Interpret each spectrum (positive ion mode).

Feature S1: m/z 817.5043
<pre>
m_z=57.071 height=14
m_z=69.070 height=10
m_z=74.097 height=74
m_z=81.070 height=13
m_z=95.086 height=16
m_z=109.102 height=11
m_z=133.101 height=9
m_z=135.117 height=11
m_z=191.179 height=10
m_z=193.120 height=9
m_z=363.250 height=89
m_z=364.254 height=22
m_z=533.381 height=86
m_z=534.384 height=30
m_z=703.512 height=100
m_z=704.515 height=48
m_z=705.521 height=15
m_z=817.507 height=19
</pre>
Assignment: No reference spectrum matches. Formula: undetermined. Small ions: 109.102 C8H13+, 95.086 C7H11+, 81.070 C6H9+, 69.070 C5H9+. RT 12.2 min.

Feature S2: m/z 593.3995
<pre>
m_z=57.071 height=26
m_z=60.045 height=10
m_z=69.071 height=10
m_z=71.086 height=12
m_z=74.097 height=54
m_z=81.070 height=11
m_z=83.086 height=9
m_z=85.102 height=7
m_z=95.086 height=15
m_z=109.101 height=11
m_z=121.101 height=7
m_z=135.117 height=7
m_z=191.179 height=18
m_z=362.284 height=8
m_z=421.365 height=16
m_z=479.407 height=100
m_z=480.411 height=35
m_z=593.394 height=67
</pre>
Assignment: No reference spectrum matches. Formula: undetermined. Small ions: 109.101 C8H13+, 95.086 C7H11+, 85.102 C6H13+, 83.086 C6H11+, 81.070 C6H9+. RT 12.2 min.

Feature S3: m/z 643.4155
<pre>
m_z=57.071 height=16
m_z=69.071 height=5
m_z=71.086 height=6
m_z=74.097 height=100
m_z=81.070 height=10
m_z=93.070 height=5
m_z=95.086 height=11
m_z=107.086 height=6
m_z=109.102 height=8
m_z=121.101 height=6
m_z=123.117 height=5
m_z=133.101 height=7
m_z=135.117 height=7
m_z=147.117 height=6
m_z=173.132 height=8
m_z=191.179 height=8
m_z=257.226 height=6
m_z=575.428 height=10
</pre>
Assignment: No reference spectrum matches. Formula: undetermined. Small ions: 109.102 C8H13+, 107.086 C8H11+, 95.086 C7H11+, 93.070 C7H9+. RT 12.2 min.

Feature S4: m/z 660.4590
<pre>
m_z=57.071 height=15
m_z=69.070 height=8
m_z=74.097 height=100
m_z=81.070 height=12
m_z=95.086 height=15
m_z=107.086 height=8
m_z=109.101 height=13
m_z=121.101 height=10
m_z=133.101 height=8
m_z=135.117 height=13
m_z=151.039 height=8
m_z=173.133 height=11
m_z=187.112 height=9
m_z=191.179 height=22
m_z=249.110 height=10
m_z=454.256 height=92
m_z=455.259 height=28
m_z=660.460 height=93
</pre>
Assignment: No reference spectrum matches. Formula: undetermined. Small ions: 151.039 C8H7O3+, 109.101 C8H13+, 107.086 C8H11+, 95.086 C7H11+, 81.070 C6H9+. RT 12.2 min.

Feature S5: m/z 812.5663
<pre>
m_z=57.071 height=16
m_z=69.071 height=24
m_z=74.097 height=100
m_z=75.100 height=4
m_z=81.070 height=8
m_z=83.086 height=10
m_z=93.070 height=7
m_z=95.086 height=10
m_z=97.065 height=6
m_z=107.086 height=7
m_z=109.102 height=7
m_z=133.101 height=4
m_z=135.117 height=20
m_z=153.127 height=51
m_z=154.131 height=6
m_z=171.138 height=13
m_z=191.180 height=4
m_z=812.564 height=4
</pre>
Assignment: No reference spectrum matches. Formula: undetermined. Small ions: 171.138 C10H19O2+, 153.127 C10H17O+, 109.102 C8H13+, 107.086 C8H11+, 97.065 C6H9O+, 95.086 C7H11+, 93.070 C7H9+, 83.086 C6H11+. RT 12.2 min.

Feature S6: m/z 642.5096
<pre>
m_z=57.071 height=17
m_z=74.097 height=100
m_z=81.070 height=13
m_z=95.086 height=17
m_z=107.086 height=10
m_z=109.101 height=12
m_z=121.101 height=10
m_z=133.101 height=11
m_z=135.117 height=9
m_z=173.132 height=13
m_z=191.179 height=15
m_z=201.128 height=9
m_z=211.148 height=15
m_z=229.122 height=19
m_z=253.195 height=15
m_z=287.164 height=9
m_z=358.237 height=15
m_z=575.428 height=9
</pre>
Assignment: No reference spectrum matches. Formula: undetermined. Small ions: 109.101 C8H13+, 107.086 C8H11+, 95.086 C7H11+, 81.070 C6H9+. RT 12.2 min.

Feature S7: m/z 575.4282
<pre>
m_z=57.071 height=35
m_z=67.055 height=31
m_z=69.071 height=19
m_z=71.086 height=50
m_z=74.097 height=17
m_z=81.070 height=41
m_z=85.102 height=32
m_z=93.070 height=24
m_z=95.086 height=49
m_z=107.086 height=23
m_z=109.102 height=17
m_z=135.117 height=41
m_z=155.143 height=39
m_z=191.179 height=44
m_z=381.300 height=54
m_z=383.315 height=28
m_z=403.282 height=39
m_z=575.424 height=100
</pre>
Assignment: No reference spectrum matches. Formula: undetermined. Small ions: 155.143 C10H19O+, 109.102 C8H13+, 107.086 C8H11+, 95.086 C7H11+, 93.070 C7H9+, 85.102 C6H13+. RT 12.2 min.

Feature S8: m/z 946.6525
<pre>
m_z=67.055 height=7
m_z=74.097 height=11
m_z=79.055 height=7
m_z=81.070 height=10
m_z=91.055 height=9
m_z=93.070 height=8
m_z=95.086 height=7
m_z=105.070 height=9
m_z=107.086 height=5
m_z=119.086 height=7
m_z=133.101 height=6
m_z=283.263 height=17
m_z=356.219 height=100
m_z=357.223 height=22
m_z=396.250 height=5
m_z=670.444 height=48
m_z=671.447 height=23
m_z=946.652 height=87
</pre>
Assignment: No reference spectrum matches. Formula: undetermined. Small ions: 119.086 C9H11+, 105.070 C8H9+, 95.086 C7H11+, 93.070 C7H9+, 91.055 C7H7+, 81.070 C6H9+, 74.097 C4H12N+, 67.055 C5H7+. RT 12.2 min.

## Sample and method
Source given for the study: environmental samples
Mass spectrometer: Q Exactive HF
Preparation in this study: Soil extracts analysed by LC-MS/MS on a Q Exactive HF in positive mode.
Setting: forest
Method: positive mode LC-MS/MS, Q Exactive HF
Material: forest soil
Study: Tuebingen Forest Soil Meta-Metabolome
Keywords: Soil, Meta-Metabolome
